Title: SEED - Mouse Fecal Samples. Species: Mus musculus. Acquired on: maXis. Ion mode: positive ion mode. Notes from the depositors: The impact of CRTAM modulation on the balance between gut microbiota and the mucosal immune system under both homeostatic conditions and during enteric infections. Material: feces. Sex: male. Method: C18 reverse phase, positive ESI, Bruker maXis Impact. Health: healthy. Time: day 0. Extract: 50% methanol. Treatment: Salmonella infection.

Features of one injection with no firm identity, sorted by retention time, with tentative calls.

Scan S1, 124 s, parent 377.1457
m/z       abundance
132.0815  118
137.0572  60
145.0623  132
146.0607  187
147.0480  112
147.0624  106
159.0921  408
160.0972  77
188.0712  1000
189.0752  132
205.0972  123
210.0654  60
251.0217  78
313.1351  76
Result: [M+H]+ of C17H20N4O6; probably NC(CC(=O)O)C(=O)NCC(=O)NC(Cc1c[nH]c2ccccc12)C(=O)O or a near isomer.
Peak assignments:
  132.0815: C9H10N+
  137.0572: C3H9N2O4+
  145.0623: C5H9N2O3+
  146.0607: C9H8NO+
  159.0921: C10H11N2+
  188.0712: C11H10NO2+
  205.0972: C11H13N2O2+
Structure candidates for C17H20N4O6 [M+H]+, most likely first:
  0.71 NC(CC(=O)O)C(=O)NCC(=O)NC(Cc1c[nH]c2ccccc12)C(=O)O
  0.04 NCC(=O)NC(CC(=O)O)C(=O)NC(Cc1c[nH]c2ccccc12)C(=O)O
  0.25 other

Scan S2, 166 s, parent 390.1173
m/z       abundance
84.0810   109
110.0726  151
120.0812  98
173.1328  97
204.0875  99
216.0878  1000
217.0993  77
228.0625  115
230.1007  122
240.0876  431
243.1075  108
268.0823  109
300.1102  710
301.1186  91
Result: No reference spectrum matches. No confident formula. Fragments with one fitting formula: 173.1328 C13H17+, 120.0812 C8H10N+, 84.0810 C5H10N+.

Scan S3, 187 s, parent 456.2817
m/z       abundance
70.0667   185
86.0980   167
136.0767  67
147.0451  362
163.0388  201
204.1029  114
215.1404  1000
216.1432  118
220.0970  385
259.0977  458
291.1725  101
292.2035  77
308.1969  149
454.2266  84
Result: Ion formula probably C21H38N5O6+. A better scan would help confirm this.
Peak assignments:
  136.0767: C8H10NO+
  147.0451: C9H7O2+
  204.1029: C12H14NO2+
  215.1404: C10H19N2O3+
  220.0970: C12H14NO3+
  291.1725: C16H23N2O3+
  292.2035: C16H26N3O2+
  308.1969: C16H26N3O3+

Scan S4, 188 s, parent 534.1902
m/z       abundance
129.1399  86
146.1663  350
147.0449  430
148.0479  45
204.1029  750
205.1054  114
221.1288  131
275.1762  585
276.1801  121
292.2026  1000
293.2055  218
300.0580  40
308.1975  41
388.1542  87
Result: Likely formula C25H31N3O8S ([M+H]+, ion C25H32N3O8S+).
Peak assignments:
  129.1399: C7H17N2+
  146.1663: C7H20N3+
  147.0449: C9H7O2+
  204.1029: C12H14NO2+
  221.1288: C12H17N2O2+
  275.1762: C16H23N2O2+
  292.2026: C16H26N3O2+
  308.1975: C16H26N3O3+
Structure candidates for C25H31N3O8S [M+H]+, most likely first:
  0.12 O=C(C=Cc1ccc(O)cc1)NCCCCNCCCNC(=O)C=Cc1ccc(O)c(OS(=O)(=O)O)c1 (in silico)
  0.05 O=C(C=Cc1ccc(O)cc1)NCCCCNCCCNC(=O)C=Cc1ccc(OS(=O)(=O)O)c(O)c1 (in silico)
  0.83 other

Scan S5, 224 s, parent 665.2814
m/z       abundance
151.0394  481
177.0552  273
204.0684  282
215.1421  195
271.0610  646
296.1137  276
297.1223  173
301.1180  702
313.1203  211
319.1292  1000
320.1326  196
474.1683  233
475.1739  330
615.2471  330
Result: Likely formula C34H40N4O10 ([M+H]+, ion C34H41N4O10+). A better scan would help confirm this.
Peak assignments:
  151.0394: C8H7O3+
  177.0552: C10H9O3+
  204.0684: C14H8N2+•
  215.1421: C13H17N3+•
  271.0610: C15H11O5+
  296.1137: C14H18NO6+
  301.1180: C16H17N2O4+
  313.1203: C17H17N2O4+
  319.1292: C16H19N2O5+
  474.1683: C26H24N3O6+
  475.1739: C23H27N2O9+
  615.2471: C33H35N4O8+ (loss of CH6O2)

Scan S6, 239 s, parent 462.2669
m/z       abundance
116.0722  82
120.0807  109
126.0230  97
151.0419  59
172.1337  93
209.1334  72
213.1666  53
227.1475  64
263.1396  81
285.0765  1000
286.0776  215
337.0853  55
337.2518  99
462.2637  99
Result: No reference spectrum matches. No confident formula. Fragments with one fitting formula: 120.0807 C8H10N+, 116.0722 C5H10NO2+.

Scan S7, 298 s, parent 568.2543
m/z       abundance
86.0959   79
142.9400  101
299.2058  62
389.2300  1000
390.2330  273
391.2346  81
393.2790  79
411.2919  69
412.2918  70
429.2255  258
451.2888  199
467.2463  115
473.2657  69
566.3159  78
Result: Ion formula probably C26H43NNaO9S+. Another ion of the same compound would help confirm this.
Peak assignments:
  86.0959: C5H12N+
  299.2058: C17H31O2S+
  393.2790: C25H38NaO2+
  412.2918: C23H42NO3S+
  429.2255: C23H34NaO6+

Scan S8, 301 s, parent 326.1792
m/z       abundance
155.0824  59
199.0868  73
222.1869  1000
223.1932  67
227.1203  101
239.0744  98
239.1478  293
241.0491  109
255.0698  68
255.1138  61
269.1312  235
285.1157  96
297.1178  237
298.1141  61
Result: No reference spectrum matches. Candidate ion formulas, none certain: C17H28NO3S+ (score 0.43, explains 38%).

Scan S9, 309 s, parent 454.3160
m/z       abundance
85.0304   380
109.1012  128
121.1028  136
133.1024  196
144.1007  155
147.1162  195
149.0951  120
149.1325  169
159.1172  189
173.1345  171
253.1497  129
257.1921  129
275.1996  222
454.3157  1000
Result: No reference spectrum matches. No confident formula. Fragments with one fitting formula: 159.1172 C12H15+, 149.1325 C11H17+, 133.1024 C10H13+, 121.1028 C9H13+, 109.1012 C8H13+.

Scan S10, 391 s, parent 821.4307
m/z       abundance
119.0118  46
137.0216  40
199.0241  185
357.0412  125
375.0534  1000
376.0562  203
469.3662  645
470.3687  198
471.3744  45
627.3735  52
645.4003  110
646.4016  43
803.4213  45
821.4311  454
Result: Ion formula probably C41H66NaO15+.
Peak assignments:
  119.0118: C5H4NaO2+
  199.0241: C8H7O6+
  469.3662: C29H50NaO3+
  645.4003: C35H58NaO9+
  803.4213: C41H64NaO14+ (loss of H2O)
  821.4311: precursor

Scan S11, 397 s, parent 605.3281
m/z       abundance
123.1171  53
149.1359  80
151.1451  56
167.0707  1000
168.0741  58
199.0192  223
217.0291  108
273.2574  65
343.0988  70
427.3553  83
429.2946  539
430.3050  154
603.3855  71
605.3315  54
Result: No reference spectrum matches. No confident formula. Mass differences fit C6H8O6 to 429.2946. Fragments with one fitting formula: 123.1171 C9H15+.

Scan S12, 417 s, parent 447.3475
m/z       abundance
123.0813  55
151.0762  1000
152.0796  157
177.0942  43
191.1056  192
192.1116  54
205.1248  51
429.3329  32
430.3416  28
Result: Ion formula probably C28H47O4+. The call may need more than this one scan.
Peak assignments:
  123.0813: C8H11O+
  151.0762: C9H11O2+
Structure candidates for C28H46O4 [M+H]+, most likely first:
  0.40 13'-Carboxy-gamma-tocopherol, Cc1c(O)cc2c(c1C)OC(C)(CCCC(C)CCCC(C)CCCC(C)C(=O)O)CC2
  0.05 CC1=C(C)C(=O)C(CCC(C)CCCC(C)CCCC(C)CCCC(C)C(=O)O)=CC1=O
  0.55 other

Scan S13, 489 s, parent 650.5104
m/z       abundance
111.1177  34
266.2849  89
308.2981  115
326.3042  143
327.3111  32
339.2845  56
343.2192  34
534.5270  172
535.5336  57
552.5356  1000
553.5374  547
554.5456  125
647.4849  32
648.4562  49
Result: A weak lead: CerP 35:0;O3, C35H72NO7P, [M+H]+.
Peak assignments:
  266.2849: C18H36N+
  308.2981: C20H38NO+
  552.5356: C35H70NO3+ (loss of H3PO4)

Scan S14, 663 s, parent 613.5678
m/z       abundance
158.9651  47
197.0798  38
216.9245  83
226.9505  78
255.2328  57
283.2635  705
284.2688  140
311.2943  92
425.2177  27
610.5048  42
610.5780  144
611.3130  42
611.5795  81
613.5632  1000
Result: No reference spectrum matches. Candidate ion formulas, none certain: C40H73N2O2+ (score 0.08, explains 27%).

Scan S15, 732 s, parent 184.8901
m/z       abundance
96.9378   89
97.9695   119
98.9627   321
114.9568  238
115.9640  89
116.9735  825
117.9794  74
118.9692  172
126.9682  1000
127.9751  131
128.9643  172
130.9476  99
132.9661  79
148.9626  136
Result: Likely inorganic or metal-containing ion.
